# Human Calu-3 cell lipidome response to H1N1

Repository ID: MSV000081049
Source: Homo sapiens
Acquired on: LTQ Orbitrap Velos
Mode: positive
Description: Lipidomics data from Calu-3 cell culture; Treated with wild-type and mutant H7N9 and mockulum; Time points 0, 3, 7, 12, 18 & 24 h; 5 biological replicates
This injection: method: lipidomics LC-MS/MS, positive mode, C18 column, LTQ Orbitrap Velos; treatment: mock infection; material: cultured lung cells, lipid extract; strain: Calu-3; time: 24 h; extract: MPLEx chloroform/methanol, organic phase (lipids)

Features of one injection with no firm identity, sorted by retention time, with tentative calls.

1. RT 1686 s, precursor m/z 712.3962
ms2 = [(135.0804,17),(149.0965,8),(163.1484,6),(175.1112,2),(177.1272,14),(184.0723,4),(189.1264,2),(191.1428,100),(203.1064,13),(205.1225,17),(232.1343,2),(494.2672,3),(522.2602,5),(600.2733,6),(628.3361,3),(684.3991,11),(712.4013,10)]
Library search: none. No confident formula. Neutral losses: CO to 684.3991. Small ions: 163.1484 C12H19+, 149.0965 C10H13O+.

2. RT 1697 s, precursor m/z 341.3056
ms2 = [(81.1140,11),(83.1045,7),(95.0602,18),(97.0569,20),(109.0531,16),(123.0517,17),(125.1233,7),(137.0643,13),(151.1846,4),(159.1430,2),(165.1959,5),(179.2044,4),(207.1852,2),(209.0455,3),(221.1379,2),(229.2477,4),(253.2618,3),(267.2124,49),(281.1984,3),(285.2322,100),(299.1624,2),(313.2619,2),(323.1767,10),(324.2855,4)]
The ion is C21H41O3+. This scan alone may not settle the call.

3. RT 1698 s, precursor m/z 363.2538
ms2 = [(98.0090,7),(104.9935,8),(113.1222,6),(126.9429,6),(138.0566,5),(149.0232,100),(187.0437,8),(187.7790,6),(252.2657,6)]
[M+H]+ of C22H34O4; a weak lead is Diheptyl phthalate, CCCCCCCOC(=O)c1ccccc1C(=O)OCCCCCCC or something close to it. Class: Benzene and substituted derivatives. Confidence 0.66.
Possible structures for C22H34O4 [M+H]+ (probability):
- Diheptyl phthalate, CCCCCCCOC(=O)c1ccccc1C(=O)OCCCCCCC (30%)
- Diisoheptyl phthalate, CC(C)CCCCOC(=O)c1ccccc1C(=O)OCCCCC(C)C (5%)
- something else (65%)
Assigned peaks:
- 149.0232 = C8H5O3+

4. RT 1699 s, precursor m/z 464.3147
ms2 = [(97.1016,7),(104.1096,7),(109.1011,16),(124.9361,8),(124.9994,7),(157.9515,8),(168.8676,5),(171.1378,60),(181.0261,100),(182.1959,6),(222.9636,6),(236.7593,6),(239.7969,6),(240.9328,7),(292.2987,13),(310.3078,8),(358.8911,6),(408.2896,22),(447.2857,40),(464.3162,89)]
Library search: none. Candidate ion formulas, none certain: C23H47NO6P+, score 0.79; C28H43NNaO3+, score 0.17. Under C23H47NO6P+: peaks explained: 447.2857 C23H44O6P+, 408.2896 C20H43NO5P+, 292.2987 C20H38N+, 181.0261 C5H10O5P+, 171.1378 C10H19O2+, 124.9994 C2H6O4P+, 109.1011 C8H13+, 97.1016 C7H13+.

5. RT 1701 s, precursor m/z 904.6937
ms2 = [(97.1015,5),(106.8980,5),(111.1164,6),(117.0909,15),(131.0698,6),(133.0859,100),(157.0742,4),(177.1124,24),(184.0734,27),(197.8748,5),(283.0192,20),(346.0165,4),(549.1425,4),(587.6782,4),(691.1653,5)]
C46H98NO15+; most likely C46H94O15 as [M+NH4]+. No structure assigned. Confidence 0.83.
Possible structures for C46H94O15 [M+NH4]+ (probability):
- CCCCCCCCCCCCCCCCCCOCCOCCOCCOCCOCCOCCOCCOCCOCCOCCOCCOCCOCCOCCO (55%)
- something else (45%)
Assigned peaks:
- 97.1015 = C7H13+
- 111.1164 = C8H15+
- 117.0909 = C6H13O2+
- 131.0698 = C6H11O3+
- 133.0859 = C6H13O3+
- 177.1124 = C8H17O4+
- 184.0734 = C9H12O4+•

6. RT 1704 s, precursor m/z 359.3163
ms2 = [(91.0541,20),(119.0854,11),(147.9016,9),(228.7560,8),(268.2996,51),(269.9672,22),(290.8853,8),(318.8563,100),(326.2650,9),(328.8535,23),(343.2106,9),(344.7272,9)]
Tentative composition C21H43O4+. This scan alone may not settle the call.

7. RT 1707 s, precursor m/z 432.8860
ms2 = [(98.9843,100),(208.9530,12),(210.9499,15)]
Reads as inorganic or metal-containing ion. Confidence 0.80.

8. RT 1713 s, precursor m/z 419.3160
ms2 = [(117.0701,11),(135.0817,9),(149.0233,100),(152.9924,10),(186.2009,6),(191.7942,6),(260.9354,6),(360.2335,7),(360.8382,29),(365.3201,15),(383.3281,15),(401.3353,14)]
Tentative composition C26H43O4+. Class: Benzene and substituted derivatives. Confidence 0.75.
Assigned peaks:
- 117.0701 = C9H9+
- 149.0233 = C8H5O3+

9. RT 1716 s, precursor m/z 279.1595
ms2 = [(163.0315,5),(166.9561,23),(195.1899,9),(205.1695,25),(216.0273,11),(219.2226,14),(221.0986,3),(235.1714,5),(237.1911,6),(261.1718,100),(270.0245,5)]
The ion is C16H23O4+. This scan alone may not settle the call.

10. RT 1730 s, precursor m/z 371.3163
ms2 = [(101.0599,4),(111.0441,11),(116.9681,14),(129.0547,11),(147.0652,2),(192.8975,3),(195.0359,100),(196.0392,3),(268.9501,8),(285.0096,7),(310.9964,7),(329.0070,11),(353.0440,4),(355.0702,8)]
The ion is C22H43O4+. Some main peaks are unassigned, so the spectrum may be mixed.

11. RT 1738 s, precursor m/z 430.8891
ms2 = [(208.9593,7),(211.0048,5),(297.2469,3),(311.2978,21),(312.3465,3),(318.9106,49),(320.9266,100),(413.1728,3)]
Reads as inorganic or metal-containing ion. This scan alone may not settle the call. Confidence 0.78.

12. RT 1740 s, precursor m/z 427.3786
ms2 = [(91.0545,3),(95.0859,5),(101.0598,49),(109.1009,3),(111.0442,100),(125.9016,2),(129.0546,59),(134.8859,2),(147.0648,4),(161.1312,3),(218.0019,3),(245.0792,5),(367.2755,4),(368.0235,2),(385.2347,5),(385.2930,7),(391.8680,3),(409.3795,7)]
C26H51O4+; most likely C26H50O4 as [M+H]+. No structure assigned. Class: Fatty Acyls. Confidence 0.98.
Possible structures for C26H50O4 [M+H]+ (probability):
- bis(8-methylnonyl) hexanedioate, CC(C)CCCCCCCOC(=O)CCCCC(=O)OCCCCCCCC(C)C (21%)
- didecyl hexanedioate, CCCCCCCCCCOC(=O)CCCCC(=O)OCCCCCCCCCC (8%)
- bis(5-methyl-2-propan-2-ylhexyl) hexanedioate, CC(C)CCC(COC(=O)CCCCC(=O)OCC(CCC(C)C)C(C)C)C(C)C (3%)
- something else (68%)
Assigned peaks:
- 95.0859 = C7H11+
- 101.0598 = C5H9O2+
- 111.0442 = C6H7O2+
- 129.0546 = C6H9O3+
- 147.0648 = C6H11O4+

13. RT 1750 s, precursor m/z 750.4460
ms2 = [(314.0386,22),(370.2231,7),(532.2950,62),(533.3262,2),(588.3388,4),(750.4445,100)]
C44H61N3NaO6+; most likely C44H61N3O6 as [M+Na]+. No structure assigned. This scan alone may not settle the call. Confidence 0.80.
Possible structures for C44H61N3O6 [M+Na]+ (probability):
- CC(C)(C)c1cc(Cn2c(=O)n(Cc3cc(C(C)(C)C)c(O)c(C(C)(C)C)c3)c(=O)n(Cc3cc(C(C)(C)C)c(O)c(C(C)(C)C)c3)c2=O)ccc1O (17%)
- something else (83%)
Assigned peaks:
- 314.0386 = C12H9N3NaO6+
- 370.2231 = C19H32NO6+
- 532.2950 = C33H39N3NaO2+
- 588.3388 = C33H47N3NaO5+ (loss of C11H14O)
- 750.4445 = precursor

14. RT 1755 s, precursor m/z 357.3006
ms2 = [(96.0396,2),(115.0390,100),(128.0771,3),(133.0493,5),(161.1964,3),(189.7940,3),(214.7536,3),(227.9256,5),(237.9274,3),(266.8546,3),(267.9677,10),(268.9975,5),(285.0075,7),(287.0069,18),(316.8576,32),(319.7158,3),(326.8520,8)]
Tentative composition C21H41O4+. Class: Fatty Acyls. Confidence 0.62.
Assigned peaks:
- 115.0390 = C5H7O3+
- 133.0493 = C5H9O4+

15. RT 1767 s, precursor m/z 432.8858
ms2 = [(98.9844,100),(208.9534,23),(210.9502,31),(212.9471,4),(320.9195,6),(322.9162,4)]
Reads as inorganic or metal-containing ion. Confidence 0.80.

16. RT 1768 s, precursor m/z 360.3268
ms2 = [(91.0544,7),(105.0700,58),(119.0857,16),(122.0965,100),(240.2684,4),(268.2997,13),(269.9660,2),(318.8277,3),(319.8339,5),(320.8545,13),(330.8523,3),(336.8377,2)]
[M+H]+ of C24H41NO; probably C16 0 N-Acyl 2-phenylethylamine, CCCCCCCCCCCCCCCC(=O)NCCc1ccccc1 or a near isomer. Class: Fatty Acyls. Confidence 0.77.
Possible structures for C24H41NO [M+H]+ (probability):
- C16 0 N-Acyl 2-phenylethylamine, CCCCCCCCCCCCCCCC(=O)NCCc1ccccc1 (36%)
- something else (64%)
Assigned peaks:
- 91.0544 = C7H7+
- 105.0700 = C8H9+
- 119.0857 = C9H11+
- 122.0965 = C8H12N+
- 240.2684 = C16H34N+ (loss of C8H8O)
- 268.2997 = C18H38N+ (loss of C6H4O)
